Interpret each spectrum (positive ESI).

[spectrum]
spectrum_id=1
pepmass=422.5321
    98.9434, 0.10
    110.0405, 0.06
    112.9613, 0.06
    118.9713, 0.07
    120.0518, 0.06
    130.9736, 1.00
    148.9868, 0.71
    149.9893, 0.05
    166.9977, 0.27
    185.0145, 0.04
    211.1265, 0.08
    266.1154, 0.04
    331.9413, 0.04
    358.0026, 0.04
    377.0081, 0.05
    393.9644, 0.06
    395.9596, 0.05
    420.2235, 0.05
Reads as inorganic or metal-containing ion. It comes off at 282 s.

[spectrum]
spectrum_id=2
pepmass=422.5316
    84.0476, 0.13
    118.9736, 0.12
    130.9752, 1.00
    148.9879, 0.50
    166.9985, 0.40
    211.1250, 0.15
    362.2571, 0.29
Reads as inorganic or metal-containing ion. It comes off at 321 s.

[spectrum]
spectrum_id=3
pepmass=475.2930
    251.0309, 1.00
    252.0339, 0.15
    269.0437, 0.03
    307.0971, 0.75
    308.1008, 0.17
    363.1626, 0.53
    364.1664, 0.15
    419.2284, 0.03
Best ion formula, uncertain: C26H35N8O+. This ion alone may not settle the call. Some main peaks are unassigned, so the spectrum may be mixed. It comes off at 340 s.

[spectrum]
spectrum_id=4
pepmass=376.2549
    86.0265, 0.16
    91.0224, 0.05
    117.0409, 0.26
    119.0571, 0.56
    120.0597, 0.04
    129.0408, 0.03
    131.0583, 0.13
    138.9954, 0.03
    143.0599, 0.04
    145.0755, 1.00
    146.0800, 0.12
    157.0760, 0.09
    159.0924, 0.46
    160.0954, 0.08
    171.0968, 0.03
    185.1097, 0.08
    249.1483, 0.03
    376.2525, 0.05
Small ions: 157.0760 C10H9N2+, 145.0755 C9H9N2+. It comes off at 341 s.

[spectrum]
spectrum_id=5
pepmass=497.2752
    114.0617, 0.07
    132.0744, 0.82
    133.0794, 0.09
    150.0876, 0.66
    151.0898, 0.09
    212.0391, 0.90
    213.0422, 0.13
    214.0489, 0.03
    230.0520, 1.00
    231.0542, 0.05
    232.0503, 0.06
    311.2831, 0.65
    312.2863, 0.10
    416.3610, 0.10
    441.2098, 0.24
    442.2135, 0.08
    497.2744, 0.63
Best ion formula, uncertain: C26H34N8NaO+. This scan alone may not settle the call. Some main peaks are unassigned, so the spectrum may be mixed. It comes off at 343 s.

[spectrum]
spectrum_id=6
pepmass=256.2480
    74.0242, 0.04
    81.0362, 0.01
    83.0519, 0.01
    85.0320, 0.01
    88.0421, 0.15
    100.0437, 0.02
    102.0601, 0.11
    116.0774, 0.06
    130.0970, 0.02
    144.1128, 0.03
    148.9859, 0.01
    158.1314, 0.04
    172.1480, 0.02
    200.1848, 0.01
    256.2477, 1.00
Not annotated. It comes off at 352 s.

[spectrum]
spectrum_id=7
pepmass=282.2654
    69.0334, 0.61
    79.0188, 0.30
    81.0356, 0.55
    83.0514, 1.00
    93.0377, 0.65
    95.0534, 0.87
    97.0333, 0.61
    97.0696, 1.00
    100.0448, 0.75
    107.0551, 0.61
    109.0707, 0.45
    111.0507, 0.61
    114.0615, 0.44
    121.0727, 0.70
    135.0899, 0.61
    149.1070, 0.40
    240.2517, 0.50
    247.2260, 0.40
Small ions: 69.0334 C4H5O+. It comes off at 358 s.

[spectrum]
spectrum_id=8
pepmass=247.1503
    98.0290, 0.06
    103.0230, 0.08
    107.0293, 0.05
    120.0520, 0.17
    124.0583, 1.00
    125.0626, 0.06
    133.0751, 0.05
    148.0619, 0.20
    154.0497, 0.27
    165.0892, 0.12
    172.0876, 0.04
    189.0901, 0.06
Unknown. It comes off at 363 s.

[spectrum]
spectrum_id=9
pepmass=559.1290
    223.0484, 0.08
    224.0435, 0.06 [C10H7N3NaO2+]
    225.0272, 0.12
    226.0289, 0.04
    227.0284, 0.07
    268.9829, 0.06
    283.0342, 0.04
    285.9990, 0.05 [C11H6ClN3NaO3+]
    286.9906, 0.12
    299.0478, 0.10
    300.0532, 0.11
    301.0444, 0.14
    302.0474, 0.07
    355.0606, 0.11
    356.0584, 0.06
    357.0621, 0.16 [C17H11ClN6Na+]
    358.0562, 0.12
    559.1276, 1.00 [C26H25ClN6NaO3S+ (precursor)]
Best ion formula, uncertain: C26H25ClN6NaO3S+. This scan alone may not settle the call. It comes off at 371 s.
Chance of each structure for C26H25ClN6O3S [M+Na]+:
  N#CCCN(C1CCCC1)S(=O)(=O)c1ccc(Nc2ncc3c(n2)-c2ccc(Cl)cc2NC(=O)C3)cc1 0.08
  [C-]#[N+]CCN(C1CCCC1)S(=O)(=O)c1ccc(Nc2ncc3c(n2)-c2ccc(Cl)cc2NC(=O)C3)cc1 0.03
  something else 0.89

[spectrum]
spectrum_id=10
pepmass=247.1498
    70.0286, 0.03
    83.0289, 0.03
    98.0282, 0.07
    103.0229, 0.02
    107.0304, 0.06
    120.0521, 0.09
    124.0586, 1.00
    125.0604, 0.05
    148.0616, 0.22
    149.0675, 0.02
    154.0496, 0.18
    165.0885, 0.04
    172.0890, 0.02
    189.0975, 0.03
Not annotated. It comes off at 400 s.

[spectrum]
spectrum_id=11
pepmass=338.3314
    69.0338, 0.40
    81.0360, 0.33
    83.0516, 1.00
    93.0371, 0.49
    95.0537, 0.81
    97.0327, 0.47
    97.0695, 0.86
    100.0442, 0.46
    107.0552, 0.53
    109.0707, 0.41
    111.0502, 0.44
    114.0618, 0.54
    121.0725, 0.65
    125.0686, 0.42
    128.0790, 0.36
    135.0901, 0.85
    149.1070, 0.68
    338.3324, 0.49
Small ions: 69.0338 C4H5O+. It comes off at 407 s.

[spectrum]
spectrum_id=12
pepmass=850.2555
    167.0316, 0.09
    223.0454, 0.22 [C7H11O8+]
    225.0264, 0.10 [C9H7NO6+•]
    281.0361, 0.08
    284.9961, 0.18 [C6H7NO12+•]
    297.0692, 0.10
    299.0492, 0.38
    300.0501, 0.11
    341.0081, 0.09
    355.0602, 1.00
    356.0605, 0.34
    357.0586, 0.23
    359.0187, 0.33
    360.0195, 0.11
    371.0933, 0.28
    372.0916, 0.11 [C15H18NO10+]
    429.0826, 0.21 [C21H17O10+]
    430.0813, 0.09 [C13H20NO15+]
Best ion formula, uncertain: C42H44NO18+. This ion alone may not settle the call. It comes off at 458 s.

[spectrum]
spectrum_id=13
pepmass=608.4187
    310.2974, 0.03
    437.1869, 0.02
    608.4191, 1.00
Best ion formula, uncertain: C31H64NO6P2+. This scan alone may not settle the call. It comes off at 472 s.

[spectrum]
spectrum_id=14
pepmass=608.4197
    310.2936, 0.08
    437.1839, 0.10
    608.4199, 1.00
Best ion formula, uncertain: C31H64NO6P2+. This scan alone may not settle the call. It comes off at 478 s.

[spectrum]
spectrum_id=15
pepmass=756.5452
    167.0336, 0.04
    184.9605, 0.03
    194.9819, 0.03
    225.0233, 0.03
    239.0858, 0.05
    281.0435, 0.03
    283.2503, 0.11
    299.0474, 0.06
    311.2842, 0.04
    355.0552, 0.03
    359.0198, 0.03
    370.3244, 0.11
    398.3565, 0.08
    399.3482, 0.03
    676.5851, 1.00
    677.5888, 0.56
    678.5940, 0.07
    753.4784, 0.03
Losses from the precursor: SO3 to 676.5851. Ranked ion formulas (unconfirmed): C42H80NO6P2+ (score 0.11, explains 72%). It comes off at 490 s.

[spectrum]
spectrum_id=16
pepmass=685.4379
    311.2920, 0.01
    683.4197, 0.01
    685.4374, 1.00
Composition C42H63NaO4P+; not identified further. This ion alone may not settle the call. It comes off at 494 s.

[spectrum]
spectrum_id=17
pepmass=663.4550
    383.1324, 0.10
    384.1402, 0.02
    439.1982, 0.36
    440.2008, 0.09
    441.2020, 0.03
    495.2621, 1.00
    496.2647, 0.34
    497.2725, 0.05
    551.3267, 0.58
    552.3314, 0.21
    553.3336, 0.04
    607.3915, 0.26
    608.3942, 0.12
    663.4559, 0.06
Composition C42H64O4P+; not identified further. This scan alone may not settle the call. It comes off at 499 s.

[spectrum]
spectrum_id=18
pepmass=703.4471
    299.0421, 0.02
    383.1322, 0.03
    439.1985, 0.22
    440.2013, 0.02
    495.2626, 0.85 [C28H41NaO4P+]
    496.2617, 0.10
    551.3273, 1.00
    552.3279, 0.06
    607.3902, 0.90
    608.3957, 0.07
    663.4512, 0.57
    664.4543, 0.02
    685.4318, 0.02
    701.4111, 0.09
Best ion formula, uncertain: C42H65NaO5P+. It comes off at 504 s.

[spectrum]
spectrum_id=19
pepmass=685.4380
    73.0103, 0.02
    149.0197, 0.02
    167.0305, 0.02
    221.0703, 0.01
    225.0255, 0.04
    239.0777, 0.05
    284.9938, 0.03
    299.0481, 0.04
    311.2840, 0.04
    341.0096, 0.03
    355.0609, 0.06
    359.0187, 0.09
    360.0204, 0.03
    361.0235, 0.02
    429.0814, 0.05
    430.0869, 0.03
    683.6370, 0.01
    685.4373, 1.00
Best ion formula, uncertain: C42H63NaO4P+. This ion alone may not settle the call. It comes off at 529 s.

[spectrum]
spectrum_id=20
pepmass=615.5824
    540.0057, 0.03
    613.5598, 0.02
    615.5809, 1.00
Reads as inorganic or metal-containing ion. This scan alone may not settle the call. It comes off at 532 s.

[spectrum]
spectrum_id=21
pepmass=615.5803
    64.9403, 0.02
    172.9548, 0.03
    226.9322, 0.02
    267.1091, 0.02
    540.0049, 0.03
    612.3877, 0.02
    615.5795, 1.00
Best ion formula, uncertain: C38H76N2NaO2+. This scan alone may not settle the call. It comes off at 533 s.

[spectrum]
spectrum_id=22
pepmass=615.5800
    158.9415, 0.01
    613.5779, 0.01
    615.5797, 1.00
Best ion formula, uncertain: C38H76N2NaO2+. This scan alone may not settle the call. It comes off at 535 s.

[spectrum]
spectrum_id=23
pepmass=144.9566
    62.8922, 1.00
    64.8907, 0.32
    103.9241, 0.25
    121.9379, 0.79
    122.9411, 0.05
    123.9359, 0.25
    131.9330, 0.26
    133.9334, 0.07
Reads as inorganic or metal-containing ion. It comes off at 554 s.

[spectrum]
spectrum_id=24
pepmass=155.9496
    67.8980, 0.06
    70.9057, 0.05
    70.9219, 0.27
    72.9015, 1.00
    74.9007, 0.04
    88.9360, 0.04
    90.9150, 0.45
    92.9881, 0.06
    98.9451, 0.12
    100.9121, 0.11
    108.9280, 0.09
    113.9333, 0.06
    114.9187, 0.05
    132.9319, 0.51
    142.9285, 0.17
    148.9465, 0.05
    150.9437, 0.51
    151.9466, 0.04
Reads as inorganic or metal-containing ion. It comes off at 570 s.

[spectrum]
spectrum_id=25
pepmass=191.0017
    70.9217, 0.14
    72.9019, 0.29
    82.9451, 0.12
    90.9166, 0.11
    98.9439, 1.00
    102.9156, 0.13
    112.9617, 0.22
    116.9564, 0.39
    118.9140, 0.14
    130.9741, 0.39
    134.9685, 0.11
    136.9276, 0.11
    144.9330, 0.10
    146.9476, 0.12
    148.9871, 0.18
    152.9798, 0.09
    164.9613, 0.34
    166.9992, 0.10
Reads as inorganic or metal-containing ion. It comes off at 572 s.

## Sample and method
Source given for the study: Skin microbe isolates
Instrument: impact HD
Material: culture extract of skin isolate
Extract: SPE HLB, 100% MeOH elution
Medium: TSB
Setting: human skin isolate
Data set: Human Skin Microbiome Isolates
Keywords: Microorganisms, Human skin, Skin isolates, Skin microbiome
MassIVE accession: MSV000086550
